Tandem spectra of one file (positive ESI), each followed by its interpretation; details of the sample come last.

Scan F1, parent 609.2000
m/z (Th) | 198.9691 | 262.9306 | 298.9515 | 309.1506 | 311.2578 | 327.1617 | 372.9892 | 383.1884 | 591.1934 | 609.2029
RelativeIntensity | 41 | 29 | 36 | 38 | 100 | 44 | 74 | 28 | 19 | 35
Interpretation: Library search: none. No formula scored well. Retention time: 596 s.

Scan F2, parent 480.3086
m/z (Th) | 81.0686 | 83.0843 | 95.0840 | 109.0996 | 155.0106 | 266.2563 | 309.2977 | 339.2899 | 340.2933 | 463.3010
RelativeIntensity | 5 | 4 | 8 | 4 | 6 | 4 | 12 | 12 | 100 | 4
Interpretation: The ion is C23H47NO7P+. A better scan would help confirm this. Retention time: 617 s.

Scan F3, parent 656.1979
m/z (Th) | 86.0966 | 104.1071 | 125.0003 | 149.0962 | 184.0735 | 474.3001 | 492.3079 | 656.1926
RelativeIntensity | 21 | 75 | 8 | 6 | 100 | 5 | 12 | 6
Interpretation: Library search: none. No formula scored well. By mass alone: 149.0962 C10H13O+, 104.1071 C5H14NO+, 86.0966 C5H12N+. Often a marker: 104.1071 (choline); isomers are possible. Retention time: 608 s.

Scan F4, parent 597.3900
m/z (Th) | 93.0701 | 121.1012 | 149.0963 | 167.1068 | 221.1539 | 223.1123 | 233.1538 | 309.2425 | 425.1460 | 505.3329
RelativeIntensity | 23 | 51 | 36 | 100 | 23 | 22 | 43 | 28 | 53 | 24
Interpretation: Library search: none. No formula scored well. By mass alone: 149.0963 C10H13O+, 121.1012 C9H13+, 93.0701 C7H9+. Retention time: 620 s.

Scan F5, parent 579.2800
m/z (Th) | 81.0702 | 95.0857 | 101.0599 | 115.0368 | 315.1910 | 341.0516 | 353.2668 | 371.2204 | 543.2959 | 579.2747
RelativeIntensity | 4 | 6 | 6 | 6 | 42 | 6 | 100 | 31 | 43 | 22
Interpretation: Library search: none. No formula scored well. By mass alone: 101.0599 C5H9O2+, 95.0857 C7H11+. Retention time: 631 s.

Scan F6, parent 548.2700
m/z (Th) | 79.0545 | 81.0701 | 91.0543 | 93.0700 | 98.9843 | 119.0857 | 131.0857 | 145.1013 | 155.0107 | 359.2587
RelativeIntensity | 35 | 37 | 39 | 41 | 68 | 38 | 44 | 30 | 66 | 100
annotation | C6H7+ | C6H9+ | C7H7+ | C7H9+ | - | C9H11+ | C10H11+ | C11H13+ | - | C23H35O3+
Interpretation: Tentative composition C25H42NO12+. The call may need more than this one scan. Retention time: 596 s.

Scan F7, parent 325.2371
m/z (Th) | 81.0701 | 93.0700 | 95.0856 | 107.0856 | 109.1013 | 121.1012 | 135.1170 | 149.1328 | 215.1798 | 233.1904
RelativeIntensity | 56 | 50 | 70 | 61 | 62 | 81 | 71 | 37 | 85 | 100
annotation | C6H9+ | C7H9+ | C7H11+ | C8H11+ | C8H13+ | C9H13+ | C10H15+ | C11H17+ | C16H23+ | C16H25O+ loss of C3H8O3
Interpretation: Probably MG 16:3, C19H32O4, as [M+H]+. Retention time: 596 s.

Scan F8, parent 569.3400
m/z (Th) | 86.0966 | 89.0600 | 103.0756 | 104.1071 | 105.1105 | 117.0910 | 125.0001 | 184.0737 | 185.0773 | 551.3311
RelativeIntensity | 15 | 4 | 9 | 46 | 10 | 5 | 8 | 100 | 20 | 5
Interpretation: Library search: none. No formula scored well. By mass alone: 104.1071 C5H14NO+, 103.0756 C5H11O2+, 86.0966 C5H12N+. Often a marker: 104.1071 (choline); isomers are possible. Retention time: 604 s.

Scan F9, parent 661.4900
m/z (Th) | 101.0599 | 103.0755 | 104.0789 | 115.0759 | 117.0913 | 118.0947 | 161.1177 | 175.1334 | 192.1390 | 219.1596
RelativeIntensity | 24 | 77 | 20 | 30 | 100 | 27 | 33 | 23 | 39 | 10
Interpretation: Tentative composition C32H70NO12+. What was isolated is the M+1 isotope of that ion. Retention time: 544 s.

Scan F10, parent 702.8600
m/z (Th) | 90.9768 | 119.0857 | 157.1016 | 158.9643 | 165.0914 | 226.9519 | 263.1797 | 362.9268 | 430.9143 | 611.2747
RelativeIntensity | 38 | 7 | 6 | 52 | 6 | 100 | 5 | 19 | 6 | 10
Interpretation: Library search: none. No formula scored well. By mass alone: 157.1016 C12H13+, 119.0857 C9H11+. Retention time: 740 s.

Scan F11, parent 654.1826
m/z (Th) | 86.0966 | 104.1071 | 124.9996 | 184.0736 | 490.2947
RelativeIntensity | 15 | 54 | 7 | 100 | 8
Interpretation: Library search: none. No formula scored well. By mass alone: 104.1071 C5H14NO+, 86.0966 C5H12N+. Often a marker: 104.1071 (choline); isomers are possible. Retention time: 594 s.

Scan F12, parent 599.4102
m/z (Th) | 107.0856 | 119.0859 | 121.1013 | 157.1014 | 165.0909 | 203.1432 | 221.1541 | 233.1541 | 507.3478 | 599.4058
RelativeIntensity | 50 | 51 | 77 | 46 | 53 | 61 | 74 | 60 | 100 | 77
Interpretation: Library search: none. No formula scored well. By mass alone: 157.1014 C12H13+, 121.1013 C9H13+, 119.0859 C9H11+, 107.0856 C8H11+. Retention time: 589 s.

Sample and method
Sample origin: Pseudo-nitzschia multiseries
Acquired on: Q-Exactive
Study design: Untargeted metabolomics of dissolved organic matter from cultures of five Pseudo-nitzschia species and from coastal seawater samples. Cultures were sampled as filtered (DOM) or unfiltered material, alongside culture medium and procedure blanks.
Material: culture dissolved organic matter
Extract: unfiltered
Title: Pseudonitzschia Metabolomes
Repository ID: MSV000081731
